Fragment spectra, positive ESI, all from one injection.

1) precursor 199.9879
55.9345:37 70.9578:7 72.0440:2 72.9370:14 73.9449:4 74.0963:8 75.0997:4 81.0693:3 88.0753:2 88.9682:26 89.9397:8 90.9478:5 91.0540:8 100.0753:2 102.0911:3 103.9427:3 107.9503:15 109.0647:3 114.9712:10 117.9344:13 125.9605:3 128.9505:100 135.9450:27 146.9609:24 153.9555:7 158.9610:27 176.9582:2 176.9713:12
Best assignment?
Likely inorganic or metal-containing ion. Confidence 0.80. Retention time: 3.9 min.

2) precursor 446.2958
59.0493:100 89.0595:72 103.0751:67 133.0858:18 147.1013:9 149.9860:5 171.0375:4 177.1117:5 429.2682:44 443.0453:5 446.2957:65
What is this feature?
Likely nonaethylene glycol monomethyl ether, COCCOCCOCCOCCOCCOCCOCCOCCOCCO (C19H40O10, [M+NH4]+). Class: Organooxygen compounds. Confidence 0.73. Retention time: 4.3 min.
Peak formulas, by exact mass: 59.0493 C3H7O+; 89.0595 C4H9O2+; 103.0751 C5H11O2+ (*CCOCCOC); 133.0858 C6H13O3+; 147.1013 C7H15O3+ (*CCOCCOCCOC); 177.1117 C8H17O4+; 429.2682 C19H41O10+ (loss of NH3); 446.2957 C19H44NO10+ precursor
Structure candidates for C19H40O10 [M+NH4]+, most likely first: nonaethylene glycol monomethyl ether, COCCOCCOCCOCCOCCOCCOCCOCCOCCO: 0.73; none of these: 0.27

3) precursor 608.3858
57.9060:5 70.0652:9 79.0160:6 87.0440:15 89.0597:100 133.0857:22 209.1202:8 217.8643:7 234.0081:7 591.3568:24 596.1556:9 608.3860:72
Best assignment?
Likely HO-PEG13-OH, OCCOCCOCCOCCOCCOCCOCCOCCOCCOCCOCCOCCOCCO (C26H54O14, [M+NH4]+). Class: Organooxygen compounds. Confidence 0.74. Retention time: 4.3 min.
Peak formulas, by exact mass: 87.0440 C4H7O2+; 89.0597 C4H9O2+ (*CCOCCO); 133.0857 C6H13O3+ (*CCOCCOCCO); 234.0081 C3H8NO11+; 591.3568 C26H55O14+ (loss of NH3); 608.3860 C26H58NO14+ precursor
Structure candidates for C26H54O14 [M+NH4]+, most likely first: HO-PEG13-OH, OCCOCCOCCOCCOCCOCCOCCOCCOCCOCCOCCOCCOCCO: 0.74; none of these: 0.26

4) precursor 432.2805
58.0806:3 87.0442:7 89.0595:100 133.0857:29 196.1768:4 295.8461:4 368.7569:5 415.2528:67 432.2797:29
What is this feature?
Likely Nonaethylene glycol, OCCOCCOCCOCCOCCOCCOCCOCCOCCO (C18H38O10, [M+NH4]+). Class: Organooxygen compounds. Confidence 0.85. Retention time: 3.9 min.
Peak formulas, by exact mass: 87.0442 C4H7O2+; 89.0595 C4H9O2+ (*CCOCCO); 133.0857 C6H13O3+ (*CCOCCOCCO); 415.2528 C18H39O10+ (loss of NH3); 432.2797 C18H42NO10+ precursor
Structure candidates for C18H38O10 [M+NH4]+, most likely first: Nonaethylene glycol, OCCOCCOCCOCCOCCOCCOCCOCCOCCO: 0.85; none of these: 0.15

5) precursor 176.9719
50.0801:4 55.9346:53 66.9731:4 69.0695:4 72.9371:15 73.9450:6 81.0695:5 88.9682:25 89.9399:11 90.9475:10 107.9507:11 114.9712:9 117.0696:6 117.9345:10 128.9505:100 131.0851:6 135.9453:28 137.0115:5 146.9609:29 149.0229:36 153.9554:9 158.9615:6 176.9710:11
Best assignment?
Likely inorganic or metal-containing ion. Confidence 0.80. Retention time: 3.8 min.

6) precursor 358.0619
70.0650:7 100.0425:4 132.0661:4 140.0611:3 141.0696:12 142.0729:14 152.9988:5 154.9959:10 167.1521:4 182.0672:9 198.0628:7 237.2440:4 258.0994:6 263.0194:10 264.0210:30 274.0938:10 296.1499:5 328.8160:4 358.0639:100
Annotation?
Low-mass fragments fit 141.0696 C11H9+, 70.0650 C4H8N+. Formula candidates: C14H17ClN3O4S+, score 0.08. Retention time: 4.3 min.

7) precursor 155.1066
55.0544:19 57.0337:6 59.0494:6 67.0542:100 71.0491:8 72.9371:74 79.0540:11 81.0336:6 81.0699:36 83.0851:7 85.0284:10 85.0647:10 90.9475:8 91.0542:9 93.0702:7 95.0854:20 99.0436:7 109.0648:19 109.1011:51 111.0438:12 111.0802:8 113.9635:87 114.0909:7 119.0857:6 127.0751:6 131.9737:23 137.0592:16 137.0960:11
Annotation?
Likely formula C9H14O2 ([M+H]+, ion C9H15O2+). Confidence 0.88. Retention time: 4.2 min.
Peak formulas, by exact mass: 55.0544 C4H7+; 57.0337 C3H5O+ (loss of C6H10O); 59.0494 C3H7O+ (loss of C6H8O); 67.0542 C5H7+ (loss of C4H8O2); 71.0491 C4H7O+ (loss of C5H8O); 79.0540 C6H7+ (loss of C3H8O2); 81.0336 C5H5O+ (loss of C4H10O); 81.0699 C6H9+ (loss of C3H6O2); 83.0851 C6H11+ (loss of C3H4O2); 85.0284 C4H5O2+ (loss of C5H10); 85.0647 C5H9O+ (loss of C4H6O); 91.0542 C7H7+ (loss of C2H8O2); 93.0702 C7H9+ (loss of C2H6O2); 95.0854 C7H11+ (loss of C2H4O2); 99.0436 C5H7O2+ (loss of C4H8); 109.0648 C7H9O+ (loss of C2H6O); 109.1011 C8H13+ (loss of CH2O2); 111.0438 C6H7O2+ (loss of C3H8); 111.0802 C7H11O+ (loss of C2H4O); 119.0857 C9H11+ (loss of 2 H2O); 127.0751 C7H11O2+ (loss of C2H4); 137.0960 C9H13O+ (loss of H2O)

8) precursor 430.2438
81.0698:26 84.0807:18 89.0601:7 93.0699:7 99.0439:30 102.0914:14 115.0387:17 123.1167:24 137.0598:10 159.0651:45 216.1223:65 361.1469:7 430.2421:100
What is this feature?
Likely COC(=O)CCC(=O)OCCN1C(C)(C)CC(OC(=O)CCC(=O)OC)CC1(C)C (C21H35NO8, [M+H]+). Confidence 0.75. Retention time: 4.3 min.
Peak formulas, by exact mass: 81.0698 C6H9+; 84.0807 C5H10N+ tetrahydropyridinium (piperidine type); 89.0601 C4H9O2+ (*CCC(=O)OC); 93.0699 C7H9+; 99.0439 C5H7O2+; 102.0914 C5H12NO+; 115.0387 C5H7O3+ (*C(=O)CCC(=O)OC); 123.1167 C9H15+; 137.0598 C8H9O2+; 159.0651 C7H11O4+ (*CCOC(=O)CCC(=O)OC); 216.1223 C10H18NO4+; 430.2421 C21H36NO8+ precursor
Structure candidates for C21H35NO8 [M+H]+, most likely first: COC(=O)CCC(=O)OCCN1C(C)(C)CC(OC(=O)CCC(=O)OC)CC1(C)C: 0.75; none of these: 0.25

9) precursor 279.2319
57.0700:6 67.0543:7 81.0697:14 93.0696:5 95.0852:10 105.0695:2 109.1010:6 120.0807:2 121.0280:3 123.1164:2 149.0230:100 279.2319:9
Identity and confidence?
Ion formula C18H31O2+; adduct and structure open. Some main peaks are unassigned, so the spectrum may be mixed. Retention time: 3.8 min.

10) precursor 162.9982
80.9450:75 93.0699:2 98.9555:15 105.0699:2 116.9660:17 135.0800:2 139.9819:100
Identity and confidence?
Likely inorganic or metal-containing ion. Confidence 0.80. Retention time: 4.2 min.

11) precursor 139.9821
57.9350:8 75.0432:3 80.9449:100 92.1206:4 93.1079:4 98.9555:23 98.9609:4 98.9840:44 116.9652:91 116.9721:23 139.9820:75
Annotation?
Likely inorganic or metal-containing ion. Confidence 0.80. Retention time: 4.4 min.

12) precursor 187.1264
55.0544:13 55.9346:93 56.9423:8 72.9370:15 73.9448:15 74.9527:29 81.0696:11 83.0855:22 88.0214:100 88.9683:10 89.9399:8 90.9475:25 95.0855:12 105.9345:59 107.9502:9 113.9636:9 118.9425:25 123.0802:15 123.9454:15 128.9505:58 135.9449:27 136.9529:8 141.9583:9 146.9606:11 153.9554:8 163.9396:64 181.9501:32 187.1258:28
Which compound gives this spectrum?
Likely inorganic or metal-containing ion. A better scan would help confirm this. Confidence 0.78. Retention time: 4.1 min.

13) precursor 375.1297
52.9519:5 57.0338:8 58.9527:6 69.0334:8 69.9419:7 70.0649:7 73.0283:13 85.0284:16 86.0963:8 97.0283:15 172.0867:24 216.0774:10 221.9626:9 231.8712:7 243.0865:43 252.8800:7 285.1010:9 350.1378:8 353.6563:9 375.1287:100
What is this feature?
Likely formula C17H18N4O6 ([M+H]+, ion C17H19N4O6+). Class: Pteridines and derivatives. Confidence 0.91. Retention time: 3.8 min.
Peak formulas, by exact mass: 57.0338 C3H5O+; 69.0334 C4H5O+; 70.0649 C4H8N+; 73.0283 C3H5O2+; 85.0284 C4H5O2+; 86.0963 C5H12N+; 97.0283 C5H5O2+; 172.0867 C10H10N3+; 216.0774 C13H12O3+•; 375.1287 C17H19N4O6+ precursor
Structure candidates for C17H18N4O6 [M+H]+, most likely first: Vitamin B2 aldehyde, Cc1cc2nc3c(=O)[nH]c(=O)nc-3n(CC(O)C(O)C(O)C=O)c2cc1C: 0.30; Cc1cc2nc3c(=O)[nH]c(=O)nc-3n(CC3OC(O)C(O)C3O)c2cc1C: 0.08; none of these: 0.62

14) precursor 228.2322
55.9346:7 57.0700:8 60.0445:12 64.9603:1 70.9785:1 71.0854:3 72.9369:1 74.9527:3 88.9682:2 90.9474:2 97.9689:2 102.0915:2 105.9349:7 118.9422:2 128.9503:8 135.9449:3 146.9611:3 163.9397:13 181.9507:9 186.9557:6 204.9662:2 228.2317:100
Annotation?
Ion formula C14H30NO+; adduct and structure open. Retention time: 4.0 min.

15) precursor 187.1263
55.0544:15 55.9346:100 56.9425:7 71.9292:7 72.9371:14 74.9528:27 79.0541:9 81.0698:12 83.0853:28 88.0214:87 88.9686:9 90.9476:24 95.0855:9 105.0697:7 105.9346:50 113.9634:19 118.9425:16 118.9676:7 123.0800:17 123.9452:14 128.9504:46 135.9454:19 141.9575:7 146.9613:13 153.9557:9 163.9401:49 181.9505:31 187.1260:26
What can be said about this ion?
Likely inorganic or metal-containing ion. A better scan would help confirm this. Confidence 0.78. Retention time: 4.4 min.

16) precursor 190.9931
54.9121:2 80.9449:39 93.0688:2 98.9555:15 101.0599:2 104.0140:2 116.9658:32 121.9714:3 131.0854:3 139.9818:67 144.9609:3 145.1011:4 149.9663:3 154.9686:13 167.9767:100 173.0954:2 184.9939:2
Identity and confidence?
Likely inorganic or metal-containing ion. Confidence 0.80. Retention time: 4.1 min.

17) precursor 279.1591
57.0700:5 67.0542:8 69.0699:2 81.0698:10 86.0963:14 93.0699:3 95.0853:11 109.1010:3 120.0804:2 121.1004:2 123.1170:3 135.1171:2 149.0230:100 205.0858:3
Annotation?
Low-mass fragments fit 95.0853 C7H11+, 86.0963 C5H12N+, 81.0698 C6H9+, 67.0542 C5H7+. Retention time: 3.9 min.

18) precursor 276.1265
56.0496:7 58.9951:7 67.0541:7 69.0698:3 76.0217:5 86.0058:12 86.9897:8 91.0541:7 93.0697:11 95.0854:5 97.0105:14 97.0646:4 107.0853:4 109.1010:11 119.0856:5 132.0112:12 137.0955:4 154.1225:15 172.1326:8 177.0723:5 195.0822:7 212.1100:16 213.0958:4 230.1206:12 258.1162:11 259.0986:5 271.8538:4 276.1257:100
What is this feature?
Tentatively 2-(7-carboxyheptyl)-1,3-thiazolidine-4-carboxylic acid, O=C(O)CCCCCCCC1NC(C(=O)O)CS1 (C12H21NO4S, [M+H]+). Confidence 0.67. Retention time: 4.0 min.
Peak formulas, by exact mass: 56.0496 C3H6N+; 58.9951 C2H3S+; 67.0541 C5H7+; 69.0698 C5H9+; 76.0217 C2H6NS+; 86.0058 C3H4NS+; 86.9897 C3H3OS+; 91.0541 C7H7+; 93.0697 C7H9+; 95.0854 C7H11+; 97.0105 C5H5S+; 97.0646 C6H9O+; 107.0853 C8H11+; 109.1010 C8H13+; 119.0856 C9H11+; 132.0112 C4H6NO2S+; 137.0955 C9H13O+; 154.1225 C9H16NO+; 172.1326 C9H18NO2+; 177.0723 C11H13S+ (loss of CH9NO4); 212.1100 C11H18NOS+ (loss of CH2O2 + H2O); 230.1206 C11H20NO2S+ (loss of CH2O2); 258.1162 C12H20NO3S+ (loss of H2O); 259.0986 C12H19O4S+ (loss of NH3); 276.1257 C12H22NO4S+ precursor
Structure candidates for C12H21NO4S [M+H]+, most likely first: 2-(7-carboxyheptyl)-1,3-thiazolidine-4-carboxylic acid, O=C(O)CCCCCCCC1NC(C(=O)O)CS1: 0.67; none of these: 0.33

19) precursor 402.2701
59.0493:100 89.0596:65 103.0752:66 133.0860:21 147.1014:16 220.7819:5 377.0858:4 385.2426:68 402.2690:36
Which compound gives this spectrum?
Tentatively COCCOCCOCCOCCOCCOCCOCCOCCO (C17H36O9, [M+NH4]+). Class: Organooxygen compounds. Confidence 0.70. Retention time: 4.2 min.
Peak formulas, by exact mass: 59.0493 C3H7O+; 89.0596 C4H9O2+; 103.0752 C5H11O2+; 133.0860 C6H13O3+; 147.1014 C7H15O3+; 385.2426 C17H37O9+ (loss of NH3); 402.2690 C17H40NO9+ precursor
Structure candidates for C17H36O9 [M+NH4]+, most likely first: COCCOCCOCCOCCOCCOCCOCCOCCO: 0.70; none of these: 0.30

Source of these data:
Organism: Mus musculus
Mass spectrometer: Q Exactive
Project: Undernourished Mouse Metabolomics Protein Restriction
